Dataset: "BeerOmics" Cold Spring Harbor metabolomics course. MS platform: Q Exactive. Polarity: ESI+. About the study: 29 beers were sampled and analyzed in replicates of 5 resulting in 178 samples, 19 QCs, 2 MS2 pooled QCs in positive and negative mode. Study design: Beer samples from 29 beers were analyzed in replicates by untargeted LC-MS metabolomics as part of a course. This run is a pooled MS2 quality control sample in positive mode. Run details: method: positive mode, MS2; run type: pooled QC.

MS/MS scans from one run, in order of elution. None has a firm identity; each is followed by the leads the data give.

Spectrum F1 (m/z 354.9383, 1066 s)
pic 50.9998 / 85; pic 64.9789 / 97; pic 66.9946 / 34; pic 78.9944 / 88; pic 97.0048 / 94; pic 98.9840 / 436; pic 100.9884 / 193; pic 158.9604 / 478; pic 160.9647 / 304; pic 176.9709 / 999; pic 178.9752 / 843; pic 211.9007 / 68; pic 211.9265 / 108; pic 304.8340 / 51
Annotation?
Likely inorganic or metal-containing ion. (p = 0.80)

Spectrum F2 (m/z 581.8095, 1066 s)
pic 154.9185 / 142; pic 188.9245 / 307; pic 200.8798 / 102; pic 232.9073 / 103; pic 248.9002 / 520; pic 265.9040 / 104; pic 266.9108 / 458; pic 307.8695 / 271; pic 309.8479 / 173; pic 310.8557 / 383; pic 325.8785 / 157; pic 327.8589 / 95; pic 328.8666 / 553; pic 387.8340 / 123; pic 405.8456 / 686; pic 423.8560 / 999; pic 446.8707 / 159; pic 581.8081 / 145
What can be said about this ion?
Likely inorganic or metal-containing ion. (p = 0.80)

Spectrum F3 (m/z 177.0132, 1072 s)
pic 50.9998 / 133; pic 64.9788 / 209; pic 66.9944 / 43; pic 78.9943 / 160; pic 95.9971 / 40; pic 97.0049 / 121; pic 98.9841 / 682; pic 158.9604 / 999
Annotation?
Likely inorganic or metal-containing ion. (p = 0.80)

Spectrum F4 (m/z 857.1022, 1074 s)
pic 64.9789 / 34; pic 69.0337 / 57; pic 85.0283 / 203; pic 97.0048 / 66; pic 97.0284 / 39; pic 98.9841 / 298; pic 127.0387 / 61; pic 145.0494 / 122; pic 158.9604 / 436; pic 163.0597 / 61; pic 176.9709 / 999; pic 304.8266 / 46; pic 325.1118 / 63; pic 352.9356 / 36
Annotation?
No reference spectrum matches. No formula scored well. Small ions: 145.0494 C6H9O4+, 127.0387 C6H7O3+, 85.0283 C4H5O2+, 69.0337 C4H5O+.

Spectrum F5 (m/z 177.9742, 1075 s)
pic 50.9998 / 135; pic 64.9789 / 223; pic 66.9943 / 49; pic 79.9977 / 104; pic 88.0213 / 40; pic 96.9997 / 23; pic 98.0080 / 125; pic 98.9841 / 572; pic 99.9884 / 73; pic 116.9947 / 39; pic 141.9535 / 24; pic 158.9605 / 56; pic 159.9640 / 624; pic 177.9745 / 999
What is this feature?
Composition CH7O6P2+; not identified further. What was isolated is the M+1 isotope of that ion.

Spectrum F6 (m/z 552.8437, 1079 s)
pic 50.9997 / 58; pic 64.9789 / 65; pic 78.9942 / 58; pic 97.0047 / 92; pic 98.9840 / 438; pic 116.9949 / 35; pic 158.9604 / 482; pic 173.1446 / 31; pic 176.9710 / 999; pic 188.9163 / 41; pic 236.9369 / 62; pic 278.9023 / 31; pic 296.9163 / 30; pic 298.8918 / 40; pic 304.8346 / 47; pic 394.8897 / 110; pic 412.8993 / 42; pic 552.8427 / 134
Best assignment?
Likely inorganic or metal-containing ion. (p = 0.80)

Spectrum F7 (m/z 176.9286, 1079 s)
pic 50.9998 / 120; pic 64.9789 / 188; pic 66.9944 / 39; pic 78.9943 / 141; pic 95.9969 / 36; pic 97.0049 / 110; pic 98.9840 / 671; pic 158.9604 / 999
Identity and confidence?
Likely inorganic or metal-containing ion. (p = 0.80)

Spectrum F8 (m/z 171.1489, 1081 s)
pic 55.0545 / 494 [C4H7+]; pic 72.0445 / 999 [C3H6NO+ (C6H13N lost)]; pic 83.0855 / 176 [C6H11+ from *C1CCCCC1]; pic 89.0708 / 373 [C3H9N2O+ (C6H10 lost)]; pic 171.1492 / 662 [C9H19N2O+ precursor]
Which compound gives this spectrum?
Likely 3-Cyclohexyl-1,1-dimethylurea, CN(C)C(=O)NC1CCCCC1 (C9H18N2O, [M+H]+). (p = 0.71).
Candidates for C9H18N2O [M+H]+, with the chance of each: 3-Cyclohexyl-1,1-dimethylurea, CN(C)C(=O)NC1CCCCC1, p=0.71 | none of these, p=0.29

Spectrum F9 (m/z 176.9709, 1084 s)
pic 50.9998 / 127; pic 64.9788 / 206; pic 66.9945 / 42; pic 78.9943 / 143; pic 95.9968 / 36; pic 97.0049 / 118 [CH6O3P+ (HPO3 lost)]; pic 98.9840 / 651; pic 158.9604 / 999 [CH5O5P2+ (H2O lost)]; pic 176.9709 / 951 [CH7O6P2+ precursor]
Which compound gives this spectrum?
Likely Medronic acid, O=P(O)(O)CP(=O)(O)O (CH6O6P2, [M+H]+). (p = 0.80).
Candidates for CH6O6P2 [M+H]+, with the chance of each: Medronic acid, O=P(O)(O)CP(=O)(O)O, p=0.80 | none of these, p=0.20

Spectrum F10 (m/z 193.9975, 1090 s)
pic 50.9997 / 48; pic 64.9789 / 82; pic 78.9944 / 81; pic 97.0047 / 60 [CH6O3P+ (H4NO3P lost)]; pic 98.9841 / 376; pic 158.9606 / 567 [CH5O5P2+ (H2O + NH3 lost)]; pic 176.9710 / 999 [CH7O6P2+ (NH3 lost)]
Best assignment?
Likely Medronic acid, O=P(O)(O)CP(=O)(O)O (CH6O6P2, [M+NH4]+). (p = 0.80).
Candidates for CH6O6P2 [M+NH4]+, with the chance of each: Medronic acid, O=P(O)(O)CP(=O)(O)O, p=0.80 | none of these, p=0.20

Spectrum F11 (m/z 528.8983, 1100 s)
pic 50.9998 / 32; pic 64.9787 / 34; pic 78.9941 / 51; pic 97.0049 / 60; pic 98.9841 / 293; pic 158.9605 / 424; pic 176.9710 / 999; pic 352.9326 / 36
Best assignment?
Likely inorganic or metal-containing ion. (p = 0.80)

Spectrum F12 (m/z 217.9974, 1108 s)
pic 50.9998 / 95; pic 64.9789 / 137; pic 66.9943 / 41; pic 78.9943 / 67; pic 97.0049 / 98 [CH6O3P+]; pic 98.9840 / 437; pic 158.9604 / 527 [CH5O5P2+ (C2H5NO lost)]; pic 176.9710 / 999 [CH7O6P2+ (C2H3N lost)]; pic 212.0425 / 77; pic 212.0684 / 45
Which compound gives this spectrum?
Ion formula probably C3H10NO6P2+. Class: Organic phosphonic acids and derivatives. (p = 0.68)

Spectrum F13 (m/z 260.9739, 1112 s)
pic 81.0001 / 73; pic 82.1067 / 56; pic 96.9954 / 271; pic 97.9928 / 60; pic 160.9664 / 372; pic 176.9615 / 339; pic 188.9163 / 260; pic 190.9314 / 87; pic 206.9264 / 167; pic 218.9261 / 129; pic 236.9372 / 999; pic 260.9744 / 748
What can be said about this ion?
Likely inorganic or metal-containing ion. (p = 0.80)

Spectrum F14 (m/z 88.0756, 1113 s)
pic 56.0496 / 61 [C3H6N+ (CH4O lost)]; pic 70.0653 / 339 [C4H8N+ (H2O lost)]; pic 72.9981 / 105; pic 80.0597 / 46; pic 88.0756 / 999 [C4H10NO+ precursor]
Identity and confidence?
Ion formula probably C4H10NO+. This spectrum alone may not be enough to confirm it. (p = 0.77).
Candidates, with the chance of each: Diethanolamine, OCCNCCO as [M+H-H2O]+, p=0.20 | 1,2-dimethylaziridin-2-ol, CN1CC1(C)O as [M+H]+, p=0.03 | 2-(1-Aziridinyl)ethanol, OCCN1CC1 as [M+H]+, p=0.03 | none of these, p=0.74

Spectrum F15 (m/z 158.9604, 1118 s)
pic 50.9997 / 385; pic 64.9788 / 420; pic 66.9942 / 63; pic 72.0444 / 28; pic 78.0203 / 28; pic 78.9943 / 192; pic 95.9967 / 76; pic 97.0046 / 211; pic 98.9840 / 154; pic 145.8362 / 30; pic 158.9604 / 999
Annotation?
Ion formula probably CH5O5P2+. May be an in-source fragment. (p = 0.64)

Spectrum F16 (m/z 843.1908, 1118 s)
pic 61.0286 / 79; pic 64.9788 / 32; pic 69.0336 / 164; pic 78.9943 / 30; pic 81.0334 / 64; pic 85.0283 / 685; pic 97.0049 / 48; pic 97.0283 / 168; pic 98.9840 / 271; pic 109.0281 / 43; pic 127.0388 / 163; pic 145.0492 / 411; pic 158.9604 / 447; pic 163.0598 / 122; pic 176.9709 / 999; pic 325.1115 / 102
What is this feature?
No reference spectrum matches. No formula scored well. Small ions: 163.0598 C6H11O5+, 145.0492 C6H9O4+, 127.0388 C6H7O3+, 97.0283 C5H5O2+, 85.0283 C4H5O2+, 81.0334 C5H5O+, 69.0336 C4H5O+, 61.0286 C2H5O2+.

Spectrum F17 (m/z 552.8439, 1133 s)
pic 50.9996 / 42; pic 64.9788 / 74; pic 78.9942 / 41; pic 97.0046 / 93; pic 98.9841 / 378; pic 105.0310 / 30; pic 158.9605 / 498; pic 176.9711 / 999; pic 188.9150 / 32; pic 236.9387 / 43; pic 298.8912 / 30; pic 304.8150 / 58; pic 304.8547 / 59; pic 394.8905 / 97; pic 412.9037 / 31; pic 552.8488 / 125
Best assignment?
Likely inorganic or metal-containing ion. (p = 0.80)

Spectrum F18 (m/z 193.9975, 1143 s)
pic 50.9996 / 54; pic 64.9787 / 65; pic 78.9942 / 47; pic 97.0046 / 69 [CH6O3P+ (H4NO3P lost)]; pic 98.9840 / 345; pic 107.0486 / 54; pic 135.0435 / 46; pic 158.9604 / 417 [CH5O5P2+ (H2O + NH3 lost)]; pic 176.9711 / 999 [CH7O6P2+ (NH3 lost)]
What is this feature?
Likely Medronic acid, O=P(O)(O)CP(=O)(O)O (CH6O6P2, [M+NH4]+). Class: Organic phosphonic acids and derivatives. (p = 0.79).
Candidates for CH6O6P2 [M+NH4]+, with the chance of each: Medronic acid, O=P(O)(O)CP(=O)(O)O, p=0.79 | none of these, p=0.21

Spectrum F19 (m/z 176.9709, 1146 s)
pic 50.9998 / 135; pic 64.9788 / 195; pic 66.9944 / 35; pic 78.9943 / 141; pic 95.9968 / 38; pic 97.0048 / 122 [CH6O3P+ (HPO3 lost)]; pic 98.9840 / 687; pic 158.9604 / 929 [CH5O5P2+ (H2O lost)]; pic 176.9709 / 999 [CH7O6P2+ precursor]
What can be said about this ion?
Likely Medronic acid, O=P(O)(O)CP(=O)(O)O (CH6O6P2, [M+H]+). Class: Organic phosphonic acids and derivatives. (p = 0.80).
Candidates for CH6O6P2 [M+H]+, with the chance of each: Medronic acid, O=P(O)(O)CP(=O)(O)O, p=0.80 | none of these, p=0.20

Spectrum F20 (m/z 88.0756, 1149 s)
pic 56.0498 / 43 [C3H6N+ (CH4O lost)]; pic 70.0653 / 313 [C4H8N+ (H2O lost)]; pic 72.9982 / 120; pic 88.0757 / 999 [C4H10NO+ precursor]
Annotation?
Ion formula probably C4H10NO+. This spectrum alone may not be enough to confirm it. (p = 0.77).
Candidates, with the chance of each: Diethanolamine, OCCNCCO as [M+H-H2O]+, p=0.20 | 1,2-dimethylaziridin-2-ol, CN1CC1(C)O as [M+H]+, p=0.03 | 2-(1-Aziridinyl)ethanol, OCCN1CC1 as [M+H]+, p=0.03 | none of these, p=0.74

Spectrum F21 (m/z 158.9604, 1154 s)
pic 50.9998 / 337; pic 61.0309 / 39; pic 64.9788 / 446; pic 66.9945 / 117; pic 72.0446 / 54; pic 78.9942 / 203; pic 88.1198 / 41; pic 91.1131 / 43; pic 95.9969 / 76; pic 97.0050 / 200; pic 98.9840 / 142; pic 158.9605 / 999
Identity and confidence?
Ion formula probably CH5O5P2+. May be an in-source fragment. (p = 0.64)

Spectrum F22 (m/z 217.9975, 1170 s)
pic 50.9200 / 31; pic 50.9998 / 98; pic 64.9788 / 138; pic 66.9944 / 30; pic 78.9942 / 52; pic 97.0049 / 105 [CH6O3P+]; pic 98.9841 / 431; pic 144.0418 / 40; pic 152.1227 / 37; pic 154.0605 / 37; pic 158.9605 / 461 [CH5O5P2+ (C2H5NO lost)]; pic 176.9710 / 999 [CH7O6P2+ (C2H3N lost)]; pic 187.0078 / 31; pic 212.9712 / 105; pic 212.9970 / 139
Annotation?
Ion formula probably C3H10NO6P2+. (p = 0.68)

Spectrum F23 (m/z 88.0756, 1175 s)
pic 70.0652 / 477 [C4H8N+ (H2O lost)]; pic 72.9979 / 92; pic 88.0756 / 999 [C4H10NO+ precursor]
Best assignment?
Likely formula C4H9NO ([M+H]+, ion C4H10NO+). A better scan would help confirm this. (p = 0.91).
Candidates for C4H9NO [M+H]+, with the chance of each: 2-(1-Aziridinyl)ethanol, OCCN1CC1, p=0.24 | 3-aminobut-3-en-2-ol, C=C(N)C(C)O, p=0.05 | (1-methylaziridin-2-yl)methanol, CN1CC1CO, p=0.04 | none of these, p=0.67

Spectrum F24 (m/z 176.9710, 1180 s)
pic 50.9998 / 142; pic 64.9789 / 196; pic 66.9944 / 38; pic 78.9943 / 138; pic 95.9971 / 37; pic 97.0049 / 112 [CH6O3P+ (HPO3 lost)]; pic 98.9841 / 639; pic 158.9604 / 865 [CH5O5P2+ (H2O lost)]; pic 176.9710 / 999 [CH7O6P2+ precursor]
Which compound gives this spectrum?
Likely Medronic acid, O=P(O)(O)CP(=O)(O)O (CH6O6P2, [M+H]+). Class: Organic phosphonic acids and derivatives. (p = 0.80).
Candidates for CH6O6P2 [M+H]+, with the chance of each: Medronic acid, O=P(O)(O)CP(=O)(O)O, p=0.80 | none of these, p=0.20

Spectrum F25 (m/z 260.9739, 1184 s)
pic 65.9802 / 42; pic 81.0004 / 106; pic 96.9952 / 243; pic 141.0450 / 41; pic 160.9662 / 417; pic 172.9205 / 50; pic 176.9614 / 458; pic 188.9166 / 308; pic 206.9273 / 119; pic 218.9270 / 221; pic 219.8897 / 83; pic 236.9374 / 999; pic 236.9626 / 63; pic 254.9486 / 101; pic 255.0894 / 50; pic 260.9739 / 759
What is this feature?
Likely inorganic or metal-containing ion. (p = 0.80)
